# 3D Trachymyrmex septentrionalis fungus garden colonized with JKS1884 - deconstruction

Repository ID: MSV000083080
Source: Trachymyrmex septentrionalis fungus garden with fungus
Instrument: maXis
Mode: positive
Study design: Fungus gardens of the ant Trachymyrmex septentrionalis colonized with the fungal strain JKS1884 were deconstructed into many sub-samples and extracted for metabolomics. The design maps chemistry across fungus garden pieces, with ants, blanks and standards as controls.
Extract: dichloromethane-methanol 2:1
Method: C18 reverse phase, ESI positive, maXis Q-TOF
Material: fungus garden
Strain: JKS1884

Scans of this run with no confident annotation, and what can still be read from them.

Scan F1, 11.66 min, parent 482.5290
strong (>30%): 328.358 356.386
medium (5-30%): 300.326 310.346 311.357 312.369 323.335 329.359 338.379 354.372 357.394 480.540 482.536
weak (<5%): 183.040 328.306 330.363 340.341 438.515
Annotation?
Composition C32H68NO+; not identified further. This scan alone may not settle the call. Confidence 0.93.
Peak formulas, by exact mass: 482.536 C32H68NO+ precursor | 354.372 C23H48NO+ | 338.379 C23H48N+ | 328.358 C21H46NO+ | 310.346 C21H44N+ | 300.326 C19H42NO+

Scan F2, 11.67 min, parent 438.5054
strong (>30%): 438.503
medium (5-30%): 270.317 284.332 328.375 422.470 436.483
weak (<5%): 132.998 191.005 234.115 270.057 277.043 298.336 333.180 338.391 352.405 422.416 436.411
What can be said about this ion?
Ion formula probably C30H64N+. This scan alone may not settle the call.

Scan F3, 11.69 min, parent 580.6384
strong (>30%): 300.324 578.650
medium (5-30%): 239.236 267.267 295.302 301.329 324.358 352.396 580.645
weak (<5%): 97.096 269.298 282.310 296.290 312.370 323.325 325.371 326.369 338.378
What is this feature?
Ion formula probably C39H82NO+. This scan alone may not settle the call.

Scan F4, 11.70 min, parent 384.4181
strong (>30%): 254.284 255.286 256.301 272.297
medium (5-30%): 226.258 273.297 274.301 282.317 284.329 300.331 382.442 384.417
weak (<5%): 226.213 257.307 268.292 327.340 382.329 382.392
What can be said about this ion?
Ion formula probably C25H54NO+. Confidence 0.57.
Peak formulas, by exact mass: 384.417 C25H54NO+ precursor | 282.317 C19H40N+ | 272.297 C17H38NO+ | 256.301 C17H38N+ | 254.284 C17H36N+

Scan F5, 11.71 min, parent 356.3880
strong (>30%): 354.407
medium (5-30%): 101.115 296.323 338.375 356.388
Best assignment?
Ion formula probably C23H50NO+. Much of the strong signal is not assigned to this ion.

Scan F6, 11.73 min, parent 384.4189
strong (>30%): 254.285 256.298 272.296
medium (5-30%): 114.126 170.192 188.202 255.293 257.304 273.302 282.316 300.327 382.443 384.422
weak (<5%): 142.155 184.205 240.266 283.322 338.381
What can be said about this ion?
Ion formula probably C25H54NO+. Confidence 0.57.
Peak formulas, by exact mass: 384.422 C25H54NO+ precursor | 300.327 C19H42NO+ | 282.316 C19H40N+ | 272.296 C17H38NO+ | 254.285 C17H36N+

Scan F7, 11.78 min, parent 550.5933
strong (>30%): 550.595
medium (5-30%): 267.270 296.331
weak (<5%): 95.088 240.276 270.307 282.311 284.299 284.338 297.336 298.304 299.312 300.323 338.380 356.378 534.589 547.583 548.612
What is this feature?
Ion formula probably C37H76NO+. This scan alone may not settle the call. Confidence 0.80.
Peak formulas, by exact mass: 550.595 C37H76NO+ precursor | 338.380 C23H48N+ | 296.331 C20H42N+ | 267.270 C18H35O+

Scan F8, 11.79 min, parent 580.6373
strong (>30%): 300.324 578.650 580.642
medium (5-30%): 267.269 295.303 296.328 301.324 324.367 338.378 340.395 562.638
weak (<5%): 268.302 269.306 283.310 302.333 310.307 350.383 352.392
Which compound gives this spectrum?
Ion formula probably C39H82NO+. This scan alone may not settle the call.

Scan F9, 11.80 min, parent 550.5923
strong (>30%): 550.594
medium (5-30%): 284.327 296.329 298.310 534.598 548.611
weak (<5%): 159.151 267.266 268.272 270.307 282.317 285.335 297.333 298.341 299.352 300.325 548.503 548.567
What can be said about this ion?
Ion formula probably C37H76NO+. This scan alone may not settle the call.

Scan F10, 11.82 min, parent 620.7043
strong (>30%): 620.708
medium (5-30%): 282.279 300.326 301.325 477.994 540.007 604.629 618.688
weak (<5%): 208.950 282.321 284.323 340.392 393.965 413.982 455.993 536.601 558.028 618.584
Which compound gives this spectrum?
Likely inorganic or metal-containing ion. This scan alone may not settle the call. Confidence 0.78.

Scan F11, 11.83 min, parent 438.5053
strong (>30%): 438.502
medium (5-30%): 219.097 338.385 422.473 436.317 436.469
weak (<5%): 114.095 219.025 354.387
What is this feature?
Ion formula probably C30H64N+. This scan alone may not settle the call.

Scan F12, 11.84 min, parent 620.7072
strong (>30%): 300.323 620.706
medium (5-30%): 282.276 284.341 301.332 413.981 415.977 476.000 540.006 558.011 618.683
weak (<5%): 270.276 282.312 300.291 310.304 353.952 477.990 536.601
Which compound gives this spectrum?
Likely inorganic or metal-containing ion. This scan alone may not settle the call. Confidence 0.78.

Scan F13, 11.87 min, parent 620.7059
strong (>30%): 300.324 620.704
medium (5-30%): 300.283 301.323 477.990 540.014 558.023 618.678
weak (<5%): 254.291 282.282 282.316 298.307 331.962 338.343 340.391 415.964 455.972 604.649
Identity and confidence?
Likely inorganic or metal-containing ion. This scan alone may not settle the call. Confidence 0.78.

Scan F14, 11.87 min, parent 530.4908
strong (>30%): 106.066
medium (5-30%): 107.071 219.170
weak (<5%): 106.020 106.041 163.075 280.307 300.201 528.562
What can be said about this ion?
Low-mass fragments fit 106.066 C7H8N+. Candidate ion formulas, none certain: C35H64NO2+ (score 0.54, explains 44%). Top candidate: [M+H]+ of C35H63NO2. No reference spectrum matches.

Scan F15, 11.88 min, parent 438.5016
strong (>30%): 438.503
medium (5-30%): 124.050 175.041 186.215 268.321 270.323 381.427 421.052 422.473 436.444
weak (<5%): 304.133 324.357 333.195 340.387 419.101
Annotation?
Ion formula probably C30H64N+. This scan alone may not settle the call.

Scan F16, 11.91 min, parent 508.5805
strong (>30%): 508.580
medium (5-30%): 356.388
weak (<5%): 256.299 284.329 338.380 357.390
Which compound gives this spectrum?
Ion formula probably C35H74N+. This scan alone may not settle the call.

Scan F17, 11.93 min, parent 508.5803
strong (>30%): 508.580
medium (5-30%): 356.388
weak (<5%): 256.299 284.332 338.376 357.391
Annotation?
Ion formula probably C35H74N+. This scan alone may not settle the call.

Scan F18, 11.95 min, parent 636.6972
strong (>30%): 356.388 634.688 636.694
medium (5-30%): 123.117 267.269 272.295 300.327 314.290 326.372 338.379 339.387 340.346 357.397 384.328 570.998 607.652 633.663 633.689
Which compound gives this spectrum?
Low-mass fragments fit 123.117 C9H15+. Candidate ion formulas, none certain: C43H90NO+ (score 0.37, explains 56%). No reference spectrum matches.

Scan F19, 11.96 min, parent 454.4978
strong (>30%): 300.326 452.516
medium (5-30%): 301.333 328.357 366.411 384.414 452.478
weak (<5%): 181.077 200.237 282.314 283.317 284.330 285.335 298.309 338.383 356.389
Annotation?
Ion formula probably C30H64NO+. This scan alone may not settle the call. Much of the strong signal is not assigned to this ion.

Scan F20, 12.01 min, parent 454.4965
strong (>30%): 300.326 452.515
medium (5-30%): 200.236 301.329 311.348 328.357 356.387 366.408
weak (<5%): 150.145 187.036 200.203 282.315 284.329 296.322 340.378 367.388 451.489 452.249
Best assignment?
Ion formula probably C30H64NO+.

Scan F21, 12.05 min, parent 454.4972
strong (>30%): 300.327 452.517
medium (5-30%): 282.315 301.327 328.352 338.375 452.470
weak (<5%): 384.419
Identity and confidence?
Ion formula probably C30H64NO+. Confidence 0.81.
Peak formulas, by exact mass: 384.419 C25H54NO+ | 300.327 C19H42NO+ | 282.315 C19H40N+

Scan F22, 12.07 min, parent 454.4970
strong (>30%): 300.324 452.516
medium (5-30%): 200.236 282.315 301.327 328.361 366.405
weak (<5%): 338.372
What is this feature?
Ion formula probably C30H64NO+. This scan alone may not settle the call.

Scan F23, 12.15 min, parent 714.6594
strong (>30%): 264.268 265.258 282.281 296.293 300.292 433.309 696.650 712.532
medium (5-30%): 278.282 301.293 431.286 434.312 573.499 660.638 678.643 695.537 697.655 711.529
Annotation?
Composition C43H88NO6+; not identified further. This scan alone may not settle the call.

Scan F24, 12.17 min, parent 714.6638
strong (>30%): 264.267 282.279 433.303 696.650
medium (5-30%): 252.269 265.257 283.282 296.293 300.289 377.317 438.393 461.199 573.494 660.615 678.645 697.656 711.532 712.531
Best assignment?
Ion formula probably C43H88NO6+. This scan alone may not settle the call.

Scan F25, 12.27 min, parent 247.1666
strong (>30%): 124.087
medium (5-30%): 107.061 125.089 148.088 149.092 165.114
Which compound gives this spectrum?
Ion formula probably C12H19N6+. Confidence 0.74.
Peak formulas, by exact mass: 165.114 C8H13N4+ | 148.088 C8H10N3+ | 124.087 C6H10N3+ | 107.061 C6H7N2+
